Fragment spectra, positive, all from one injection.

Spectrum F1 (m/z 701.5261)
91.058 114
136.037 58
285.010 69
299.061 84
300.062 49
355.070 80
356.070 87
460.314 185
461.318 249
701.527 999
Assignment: No confident formula. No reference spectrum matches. Eluted at 760 s.

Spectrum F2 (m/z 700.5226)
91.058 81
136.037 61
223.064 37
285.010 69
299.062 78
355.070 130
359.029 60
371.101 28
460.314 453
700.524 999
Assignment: Reads as siloxane background ion. Eluted at 760 s.

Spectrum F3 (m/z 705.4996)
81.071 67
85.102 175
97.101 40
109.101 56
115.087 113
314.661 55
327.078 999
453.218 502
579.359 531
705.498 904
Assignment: Low-mass fragments fit 115.087 C5H11N2O+, 109.101 C8H13+, 85.102 C6H13+, 81.071 C6H9+. No confident formula. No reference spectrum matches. Eluted at 697 s.

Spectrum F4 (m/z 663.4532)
81.070 102 C6H9+
95.086 93 C7H11+
327.078 255 C18H16O4P+
383.141 420 C22H24O4P+
439.203 606 C26H32O4P+
495.266 999 C30H40O4P+
522.459 379
551.328 501 C34H48O4P+
607.391 339 C38H56O4P+ (C4H8 lost)
663.463 96 C42H64O4P+ (precursor)
Assignment: [M+H]+ of C42H63O4P; probably Tris(2,4-di-tert-butylphenyl)phosphate, CC(C)(C)c1ccc(OP(=O)(Oc2ccc(C(C)(C)C)cc2C(C)(C)C)Oc2ccc(C(C)(C)C)cc2C(C)(C)C)c(C(C)(C)C)c1 or a near isomer. Eluted at 655 s.
Chance of each structure for C42H63O4P [M+H]+: Tris(2,4-di-tert-butylphenyl)phosphate, CC(C)(C)c1ccc(OP(=O)(Oc2ccc(C(C)(C)C)cc2C(C)(C)C)Oc2ccc(C(C)(C)C)cc2C(C)(C)C)c(C(C)(C)C)c1: 0.48 | tris(3,5-ditert-butylphenyl) phosphate, CC(C)(C)c1cc(OP(=O)(Oc2cc(C(C)(C)C)cc(C(C)(C)C)c2)Oc2cc(C(C)(C)C)cc(C(C)(C)C)c2)cc(C(C)(C)C)c1: 0.13 | tris(2,5-ditert-butylphenyl) phosphate, CC(C)(C)c1ccc(C(C)(C)C)c(OP(=O)(Oc2cc(C(C)(C)C)ccc2C(C)(C)C)Oc2cc(C(C)(C)C)ccc2C(C)(C)C)c1: 0.06 | tris(3,4-ditert-butylphenyl) phosphate, CC(C)(C)c1ccc(OP(=O)(Oc2ccc(C(C)(C)C)c(C(C)(C)C)c2)Oc2ccc(C(C)(C)C)c(C(C)(C)C)c2)cc1C(C)(C)C: 0.05 | other: 0.28

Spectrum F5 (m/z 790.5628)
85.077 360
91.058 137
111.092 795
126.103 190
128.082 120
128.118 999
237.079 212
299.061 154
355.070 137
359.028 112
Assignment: Low-mass fragments fit 128.118 C6H14N3+, 128.082 C5H10N3O+, 126.103 C6H12N3+, 111.092 C6H11N2+, 85.077 C4H9N2+. No confident formula. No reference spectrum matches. Eluted at 732 s.

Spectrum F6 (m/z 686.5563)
81.070 580 C6H9+
93.070 224 C7H9+
95.086 557 C7H11+
109.101 359 C8H13+
121.101 242 C9H13+
279.231 339
337.273 804 C21H37O3+
353.268 307 C21H37O4+
371.279 370 C21H39O5+
633.509 999 C39H69O6+ (2 H2O + NH3 lost)
Assignment: Tentative composition C39H76NO8+. Eluted at 688 s.

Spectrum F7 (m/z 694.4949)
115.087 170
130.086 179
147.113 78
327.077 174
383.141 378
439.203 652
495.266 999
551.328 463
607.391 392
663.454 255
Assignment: Mass differences fit CH5N to 663.454. Low-mass fragments fit 115.087 C5H11N2O+. No confident formula. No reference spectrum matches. Eluted at 720 s.

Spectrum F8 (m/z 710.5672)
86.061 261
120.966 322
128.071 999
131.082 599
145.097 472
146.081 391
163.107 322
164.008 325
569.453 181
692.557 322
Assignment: Low-mass fragments fit 146.081 C6H12NO3+, 145.097 C6H13N2O2+, 131.082 C5H11N2O2+, 86.061 C4H8NO+. No confident formula. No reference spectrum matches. Eluted at 648 s.

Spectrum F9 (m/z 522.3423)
81.070 657 C6H9+
91.055 775 C7H7+
93.070 741 C7H9+
95.086 638 C7H11+
105.070 614 C8H9+
119.086 682 C9H11+
131.086 738 C10H11+
133.101 671 C10H13+
145.050 999 C6H9O4+
145.101 645 C11H13+
Assignment: C29H48NO7+; most likely C29H44O7 as [M+NH4]+. No structure assigned. Eluted at 657 s.

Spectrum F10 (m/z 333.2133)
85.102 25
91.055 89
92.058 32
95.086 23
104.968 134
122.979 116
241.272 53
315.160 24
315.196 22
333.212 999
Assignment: Low-mass fragments fit 95.086 C7H11+, 91.055 C7H7+, 85.102 C6H13+. No confident formula. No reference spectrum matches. Eluted at 642 s.

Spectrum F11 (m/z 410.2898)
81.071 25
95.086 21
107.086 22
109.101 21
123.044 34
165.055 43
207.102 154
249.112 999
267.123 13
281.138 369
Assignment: Formula candidates: C23H40NO5+, score 0.47. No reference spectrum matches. Eluted at 658 s.

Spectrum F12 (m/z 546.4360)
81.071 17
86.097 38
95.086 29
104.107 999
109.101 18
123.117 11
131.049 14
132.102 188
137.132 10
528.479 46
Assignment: Formula candidates: C30H60NO7+, score 0.89. Under C30H60NO7+: fragment formulas: 132.102 C6H14NO2+, 104.107 C5H14NO+. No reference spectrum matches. Eluted at 647 s.

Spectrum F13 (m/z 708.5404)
95.086 96 C7H11+
98.061 78 C5H8NO+
126.055 124 C6H8NO2+
144.066 71 C6H10NO3+
162.076 528 C6H12NO4+
180.087 257 C6H14NO5+
184.073 130 C9H12O4+•
222.097 95 C8H16NO6+
690.529 136
708.541 999 C41H74NO8+ (precursor)
Assignment: [M+H]+ of C41H73NO8; probably Bacteriohopanetetrol carbapseudopentose ether, CC(CCC(O)C(O)C(O)COC1C(N)C(O)C(O)C1(O)CO)C1CCC2(C)C1CCC1(C)C2CCC2C3(C)CCCC(C)(C)C3CCC21C or a near isomer. Class: Prenol lipids. Eluted at 621 s.
Chance of each structure for C41H73NO8 [M+H]+: Bacteriohopanetetrol carbapseudopentose ether, CC(CCC(O)C(O)C(O)COC1C(N)C(O)C(O)C1(O)CO)C1CCC2(C)C1CCC1(C)C2CCC2C3(C)CCCC(C)(C)C3CCC21C: 0.42 | Bacteriohopanetetrol glucosamine, CC(CCC(O)C(O)C(O)COC1OC(CO)C(O)C(O)C1N)C1CCC2(C)C1CCC1(C)C2CCC2C3(C)CCCC(C)(C)C3CCC21C: 0.04 | other: 0.54

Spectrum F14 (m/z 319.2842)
81.071 112 C6H9+
83.086 109 C6H11+
85.102 277 C6H13+
89.060 999
107.086 100 C8H11+
109.101 84 C8H13+
133.086 180
151.097 313 C6H15O4+
161.097 82
301.146 88
Assignment: C18H39O4+; most likely C18H38O4 as [M+H]+. No structure assigned. A better scan would help confirm this. Eluted at 651 s.
Chance of each structure for C18H38O4 [M+H]+: Triethylene Glycol Monododecyl Ether, CCCCCCCCCCCCOCCOCCOCCO: 0.16 | 2-[2-[2-(3-methylundecoxy)ethoxy]ethoxy]ethanol, CCCCCCCCC(C)CCOCCOCCOCCO: 0.03 | other: 0.81

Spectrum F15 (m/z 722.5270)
81.070 53 C6H9+
83.086 40 C6H11+
85.102 116 C6H13+
95.086 42 C7H11+
133.101 54 C10H13+
314.665 41
327.078 715 C18H16O4P+
453.219 341 C27H34O4P+
579.359 425
705.500 999 C45H70O4P+ (NH3 lost)
Assignment: Tentative composition C45H73NO4P+. Eluted at 678 s.
Chance of each structure for C45H69O4P [M+NH4]+: tris(4-nonylphenyl) phosphate, CCCCCCCCCc1ccc(OP(=O)(Oc2ccc(CCCCCCCCC)cc2)Oc2ccc(CCCCCCCCC)cc2)cc1: 0.20 | tris(2-nonylphenyl) phosphate, CCCCCCCCCc1ccccc1OP(=O)(Oc1ccccc1CCCCCCCCC)Oc1ccccc1CCCCCCCCC: 0.05 | (3-nonylphenyl) bis(4-nonylphenyl) phosphate, CCCCCCCCCc1ccc(OP(=O)(Oc2ccc(CCCCCCCCC)cc2)Oc2cccc(CCCCCCCCC)c2)cc1: 0.03 | CC(C)CCCCCCc1ccc(OP(=O)(Oc2ccc(CCCCCCC(C)C)cc2)Oc2ccc(CCCCCCC(C)C)cc2)cc1 (in silico): 0.03 | other: 0.69

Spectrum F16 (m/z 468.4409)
81.070 45 C6H9+
84.082 45 C5H10N+
85.065 65 C5H9O+
102.092 182 C5H12NO+
123.117 46 C9H15+
311.294 565 C20H39O2+
327.290 111 C20H39O3+
328.320 97
368.352 741 C23H46NO2+
468.441 999 C29H58NO3+ (precursor)
Assignment: [M+H]+ of C29H57NO3; a weak lead is CCCCCCCCCCCCCCCCCC(=O)OCCN1C(C)(C)CC(O)CC1(C)C or something close to it. Class: Fatty Acyls. Eluted at 622 s.
Chance of each structure for C29H57NO3 [M+H]+: CCCCCCCCCCCCCCCCCC(=O)OCCN1C(C)(C)CC(O)CC1(C)C: 0.69 | other: 0.31

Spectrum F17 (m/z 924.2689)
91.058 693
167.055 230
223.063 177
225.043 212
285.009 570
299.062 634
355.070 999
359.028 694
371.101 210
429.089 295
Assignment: Reads as siloxane background ion. Eluted at 766 s.

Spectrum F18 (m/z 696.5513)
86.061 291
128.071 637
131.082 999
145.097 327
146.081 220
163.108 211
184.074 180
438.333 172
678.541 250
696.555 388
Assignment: Low-mass fragments fit 163.108 C6H15N2O3+, 146.081 C6H12NO3+, 145.097 C6H13N2O2+, 131.082 C5H11N2O2+, 86.061 C4H8NO+. No confident formula. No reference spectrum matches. Eluted at 653 s.

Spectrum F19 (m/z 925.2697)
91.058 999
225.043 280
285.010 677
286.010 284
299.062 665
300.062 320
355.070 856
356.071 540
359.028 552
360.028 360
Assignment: Reads as siloxane background ion. Eluted at 754 s.

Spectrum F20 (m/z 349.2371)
107.086 110 C8H11+
135.117 185 C10H15+
153.128 128 C10H17O+
163.075 326 C10H11O2+
191.106 119
231.159 149 C12H23O4+
233.154 202 C15H21O2+
261.185 999 C17H25O2+ (C4H8O2 lost)
317.211 514 C20H29O3+ (CH4O lost)
349.239 106 C21H33O4+ (precursor)
Assignment: C21H33O4+; most likely C21H32O4 as [M+H]+. No structure assigned. Eluted at 665 s.

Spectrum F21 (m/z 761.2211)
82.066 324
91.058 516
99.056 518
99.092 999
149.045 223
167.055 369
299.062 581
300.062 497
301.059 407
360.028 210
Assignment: Low-mass fragments fit 149.045 C5H9O5+, 99.092 C5H11N2+, 99.056 C4H7N2O+, 82.066 C5H8N+. No confident formula. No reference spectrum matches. Eluted at 724 s.

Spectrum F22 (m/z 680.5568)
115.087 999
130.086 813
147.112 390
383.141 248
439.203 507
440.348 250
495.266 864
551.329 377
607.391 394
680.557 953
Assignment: Low-mass fragments fit 115.087 C5H11N2O+. No confident formula. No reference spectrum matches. Eluted at 709 s.

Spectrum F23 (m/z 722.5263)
83.086 18
85.102 98 C6H13+
95.086 24
327.078 748 C18H16O4P+
453.219 292 C27H34O4P+
495.268 16
579.272 21
579.361 336 C36H52O4P+
607.392 20
705.501 999 C45H70O4P+ (NH3 lost)
Assignment: Tentative composition C45H73NO4P+. Eluted at 744 s.
Chance of each structure for C45H69O4P [M+NH4]+: tris(4-nonylphenyl) phosphate, CCCCCCCCCc1ccc(OP(=O)(Oc2ccc(CCCCCCCCC)cc2)Oc2ccc(CCCCCCCCC)cc2)cc1: 0.20 | tris(2-nonylphenyl) phosphate, CCCCCCCCCc1ccccc1OP(=O)(Oc1ccccc1CCCCCCCCC)Oc1ccccc1CCCCCCCCC: 0.05 | (3-nonylphenyl) bis(4-nonylphenyl) phosphate, CCCCCCCCCc1ccc(OP(=O)(Oc2ccc(CCCCCCCCC)cc2)Oc2cccc(CCCCCCCCC)c2)cc1: 0.03 | CC(C)CCCCCCc1ccc(OP(=O)(Oc2ccc(CCCCCCC(C)C)cc2)Oc2ccc(CCCCCCC(C)C)cc2)cc1 (in silico): 0.03 | other: 0.69

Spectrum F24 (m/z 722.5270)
85.102 99 C6H13+
135.117 60 C10H15+
184.074 94 C5H15NO4P+
327.078 620 C18H16O4P+
453.219 307 C27H34O4P+
550.494 187
579.358 413
664.449 127 C41H63NO4P+ (C4H10 lost)
681.448 76
705.501 999 C45H70O4P+ (NH3 lost)
Assignment: Tentative composition C45H73NO4P+. Eluted at 782 s.
Chance of each structure for C45H69O4P [M+NH4]+: tris(4-nonylphenyl) phosphate, CCCCCCCCCc1ccc(OP(=O)(Oc2ccc(CCCCCCCCC)cc2)Oc2ccc(CCCCCCCCC)cc2)cc1: 0.20 | tris(2-nonylphenyl) phosphate, CCCCCCCCCc1ccccc1OP(=O)(Oc1ccccc1CCCCCCCCC)Oc1ccccc1CCCCCCCCC: 0.05 | (3-nonylphenyl) bis(4-nonylphenyl) phosphate, CCCCCCCCCc1ccc(OP(=O)(Oc2ccc(CCCCCCCCC)cc2)Oc2cccc(CCCCCCCCC)c2)cc1: 0.03 | CC(C)CCCCCCc1ccc(OP(=O)(Oc2ccc(CCCCCCC(C)C)cc2)Oc2ccc(CCCCCCC(C)C)cc2)cc1 (in silico): 0.03 | other: 0.69

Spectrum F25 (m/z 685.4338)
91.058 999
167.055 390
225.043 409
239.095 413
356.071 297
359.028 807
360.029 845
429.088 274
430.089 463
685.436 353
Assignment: Tentative composition C42H63NaO4P+. This ion alone may not settle the call. Eluted at 729 s.

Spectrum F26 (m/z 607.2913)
95.086 53 C7H11+
109.101 47 C8H13+
335.245 58
383.142 51 C24H19N2O3+
439.205 71
460.226 74
461.235 76 C30H29N4O+
495.264 122
547.270 594 C34H35N4O3+ (C2H4O2 lost)
607.292 999 C36H39N4O5+ (precursor)
Assignment: Tentative composition C36H39N4O5+. Eluted at 702 s.

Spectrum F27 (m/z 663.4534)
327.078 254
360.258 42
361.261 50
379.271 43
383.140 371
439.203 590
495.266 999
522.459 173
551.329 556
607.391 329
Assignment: No confident formula. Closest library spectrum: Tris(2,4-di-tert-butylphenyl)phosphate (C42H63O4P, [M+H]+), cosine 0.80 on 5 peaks; too weak to name it. Eluted at 783 s.

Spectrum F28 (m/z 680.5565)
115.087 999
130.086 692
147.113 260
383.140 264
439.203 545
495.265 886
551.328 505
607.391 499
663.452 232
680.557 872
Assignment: Low-mass fragments fit 147.113 C6H15N2O2+, 115.087 C5H11N2O+. No confident formula. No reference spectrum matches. Eluted at 651 s.

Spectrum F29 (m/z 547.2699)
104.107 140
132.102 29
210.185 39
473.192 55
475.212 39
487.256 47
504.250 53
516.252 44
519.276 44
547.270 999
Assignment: Mass differences fit CO to 519.276. Low-mass fragments fit 132.102 C6H14NO2+, 104.107 C5H14NO+. No confident formula. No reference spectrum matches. Eluted at 714 s.

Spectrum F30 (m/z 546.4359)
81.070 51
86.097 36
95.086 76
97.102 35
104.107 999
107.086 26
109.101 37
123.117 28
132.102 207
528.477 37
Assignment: Formula candidates: C30H60NO7+, score 0.86. Under C30H60NO7+: fragment formulas: 95.086 C7H11+, 81.070 C6H9+. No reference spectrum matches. Eluted at 697 s.

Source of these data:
Source given for the study: environmental samples
MS platform: Q Exactive
Preparation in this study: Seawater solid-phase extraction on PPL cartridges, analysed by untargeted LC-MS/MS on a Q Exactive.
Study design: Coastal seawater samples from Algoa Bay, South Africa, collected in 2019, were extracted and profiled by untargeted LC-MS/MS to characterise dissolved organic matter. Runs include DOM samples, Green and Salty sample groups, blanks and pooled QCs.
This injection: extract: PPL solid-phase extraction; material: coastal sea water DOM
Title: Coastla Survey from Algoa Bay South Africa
